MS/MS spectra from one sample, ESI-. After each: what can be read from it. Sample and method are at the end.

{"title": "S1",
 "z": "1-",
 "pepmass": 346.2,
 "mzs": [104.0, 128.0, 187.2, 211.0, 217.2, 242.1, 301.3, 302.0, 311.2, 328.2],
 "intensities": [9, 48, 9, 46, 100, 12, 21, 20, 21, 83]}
Ion formula probably C14H24N3O7-. This spectrum alone may not be enough to confirm it. It comes off at 1538 s. CE 35.

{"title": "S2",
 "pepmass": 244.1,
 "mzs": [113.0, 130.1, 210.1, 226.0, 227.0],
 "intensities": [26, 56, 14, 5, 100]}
Ion formula probably C10H18N3O4-. This spectrum alone may not be enough to confirm it. It comes off at 1561 s. CE 35.

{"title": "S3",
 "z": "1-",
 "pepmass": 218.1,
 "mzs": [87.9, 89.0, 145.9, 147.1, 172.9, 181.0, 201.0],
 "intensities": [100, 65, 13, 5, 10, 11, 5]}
Ion formula probably C9H16NO5-. This spectrum alone may not be enough to confirm it. It comes off at 1599 s. CE 35.

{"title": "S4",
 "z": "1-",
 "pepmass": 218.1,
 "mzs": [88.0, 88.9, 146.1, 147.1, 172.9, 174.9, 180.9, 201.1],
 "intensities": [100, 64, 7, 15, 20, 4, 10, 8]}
Ion formula probably C9H16NO5-. This spectrum alone may not be enough to confirm it. It comes off at 1602 s. CE 35.

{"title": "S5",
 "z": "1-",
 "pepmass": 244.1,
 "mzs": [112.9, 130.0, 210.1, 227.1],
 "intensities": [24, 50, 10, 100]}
Ion formula probably C10H18N3O4-. This spectrum alone may not be enough to confirm it. It comes off at 1654 s. CE 35.

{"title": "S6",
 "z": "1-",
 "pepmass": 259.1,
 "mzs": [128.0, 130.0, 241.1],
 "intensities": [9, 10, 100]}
Ion formula probably C11H19N2O5-. This spectrum alone may not be enough to confirm it. It comes off at 1672 s. CE 35.

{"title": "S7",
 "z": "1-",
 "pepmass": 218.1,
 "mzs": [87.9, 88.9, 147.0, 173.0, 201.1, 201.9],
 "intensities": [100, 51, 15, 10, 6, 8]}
Ion formula probably C9H16NO5-. This spectrum alone may not be enough to confirm it. It comes off at 1675 s. CE 35.

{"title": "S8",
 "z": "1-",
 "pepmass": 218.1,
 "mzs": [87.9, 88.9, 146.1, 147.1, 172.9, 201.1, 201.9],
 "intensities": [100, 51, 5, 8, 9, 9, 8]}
Ion formula probably C9H16NO5-. This spectrum alone may not be enough to confirm it. It comes off at 1678 s. CE 35.

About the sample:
Listed for the study as a whole: food metagenome, blank sample
MS platform: LTQ-FT (Thermo Fisher Scientific)
Run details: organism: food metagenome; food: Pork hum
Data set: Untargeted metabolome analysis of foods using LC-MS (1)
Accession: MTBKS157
